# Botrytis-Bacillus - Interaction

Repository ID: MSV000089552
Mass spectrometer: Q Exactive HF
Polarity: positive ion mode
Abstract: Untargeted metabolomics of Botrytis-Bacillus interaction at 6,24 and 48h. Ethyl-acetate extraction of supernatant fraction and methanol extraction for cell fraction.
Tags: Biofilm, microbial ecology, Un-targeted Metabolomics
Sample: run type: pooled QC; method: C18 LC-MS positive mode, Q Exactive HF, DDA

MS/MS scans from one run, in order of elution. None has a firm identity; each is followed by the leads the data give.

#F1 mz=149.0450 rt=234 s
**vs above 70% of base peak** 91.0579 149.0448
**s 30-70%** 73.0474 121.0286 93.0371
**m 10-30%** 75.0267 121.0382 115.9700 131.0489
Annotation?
Tentative composition C5H9O5+. This scan alone may not settle the call. Much of the strong signal is not assigned to this ion.

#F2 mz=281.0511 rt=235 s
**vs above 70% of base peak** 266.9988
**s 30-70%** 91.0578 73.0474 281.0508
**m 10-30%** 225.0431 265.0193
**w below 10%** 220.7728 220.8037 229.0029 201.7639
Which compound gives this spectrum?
Reads as siloxane background ion. Estimated probability 0.95.

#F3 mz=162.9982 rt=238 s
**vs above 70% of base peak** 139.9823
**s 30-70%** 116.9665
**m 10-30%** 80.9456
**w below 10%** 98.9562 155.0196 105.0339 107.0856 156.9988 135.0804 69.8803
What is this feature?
Reads as inorganic or metal-containing ion. Estimated probability 0.80.

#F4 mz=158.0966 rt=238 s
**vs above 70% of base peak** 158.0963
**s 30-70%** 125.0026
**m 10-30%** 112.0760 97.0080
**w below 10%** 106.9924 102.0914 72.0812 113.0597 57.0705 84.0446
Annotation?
Tentative composition C11H12N+. Another ion of the same compound would help confirm this.

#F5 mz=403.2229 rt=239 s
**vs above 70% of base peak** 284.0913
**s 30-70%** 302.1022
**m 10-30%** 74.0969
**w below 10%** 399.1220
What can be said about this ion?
Tentative composition C22H31N2O5+. Much of the strong signal is not assigned to this ion.

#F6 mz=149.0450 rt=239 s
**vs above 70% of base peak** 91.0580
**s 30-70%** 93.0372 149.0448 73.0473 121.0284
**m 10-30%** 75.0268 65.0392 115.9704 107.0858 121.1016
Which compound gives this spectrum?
No confident match or formula.

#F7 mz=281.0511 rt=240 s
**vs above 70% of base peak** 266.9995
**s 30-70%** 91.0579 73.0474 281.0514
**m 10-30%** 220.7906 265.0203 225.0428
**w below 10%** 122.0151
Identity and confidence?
Reads as siloxane background ion. Estimated probability 0.95.

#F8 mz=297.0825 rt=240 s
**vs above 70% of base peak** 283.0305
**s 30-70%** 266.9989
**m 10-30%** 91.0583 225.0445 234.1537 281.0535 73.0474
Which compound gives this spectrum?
Probably not a sample metabolite as such: iron adduct ion, FeC10H25O4S+. Estimated probability 0.68.

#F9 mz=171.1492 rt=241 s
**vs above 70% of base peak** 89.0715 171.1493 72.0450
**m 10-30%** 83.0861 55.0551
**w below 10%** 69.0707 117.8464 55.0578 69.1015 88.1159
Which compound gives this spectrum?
C9H19N2O+; most likely C9H18N2O as [M+H]+. No structure assigned. Estimated probability 0.90.
Possible structures for C9H18N2O [M+H]+ (probability): 3-Cyclohexyl-1,1-dimethylurea, CN(C)C(=O)NC1CCCCC1, p=0.28 | something else, p=0.72
Peak assignments: m/z 55.0551 C4H7+ | m/z 72.0450 C3H6NO+ (C6H13N lost) | m/z 83.0861 C6H11+ (C3H8N2O lost) | m/z 89.0715 C3H9N2O+ (C6H10 lost) | m/z 171.1493 C9H19N2O+ precursor

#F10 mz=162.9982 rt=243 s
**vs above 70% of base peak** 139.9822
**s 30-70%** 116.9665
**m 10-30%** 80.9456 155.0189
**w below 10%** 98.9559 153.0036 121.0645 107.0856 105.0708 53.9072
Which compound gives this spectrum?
Reads as inorganic or metal-containing ion. Estimated probability 0.80.

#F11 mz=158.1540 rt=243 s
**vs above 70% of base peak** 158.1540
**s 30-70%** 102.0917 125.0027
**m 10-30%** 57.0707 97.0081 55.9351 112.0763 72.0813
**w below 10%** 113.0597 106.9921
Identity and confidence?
C9H20NO+; most likely C9H19NO as [M+H]+. No structure assigned.

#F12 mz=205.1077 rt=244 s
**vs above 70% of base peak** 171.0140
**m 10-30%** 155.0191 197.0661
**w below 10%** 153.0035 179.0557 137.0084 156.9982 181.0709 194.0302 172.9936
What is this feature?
Tentative composition C9H17O5+. Possibly formed in the source. Much of the strong signal is not assigned to this ion.

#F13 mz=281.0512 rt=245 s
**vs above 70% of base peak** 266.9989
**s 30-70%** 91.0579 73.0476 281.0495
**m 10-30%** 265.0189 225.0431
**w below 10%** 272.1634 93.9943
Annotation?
Reads as siloxane background ion. Estimated probability 0.95.

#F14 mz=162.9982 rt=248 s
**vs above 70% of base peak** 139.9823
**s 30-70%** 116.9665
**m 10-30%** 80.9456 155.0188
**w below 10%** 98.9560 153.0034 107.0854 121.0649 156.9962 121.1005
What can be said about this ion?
Reads as inorganic or metal-containing ion. Estimated probability 0.80.

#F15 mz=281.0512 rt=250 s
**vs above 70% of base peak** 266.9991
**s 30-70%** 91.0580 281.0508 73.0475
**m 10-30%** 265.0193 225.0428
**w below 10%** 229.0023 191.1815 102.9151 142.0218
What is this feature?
Reads as siloxane background ion. Estimated probability 0.95.
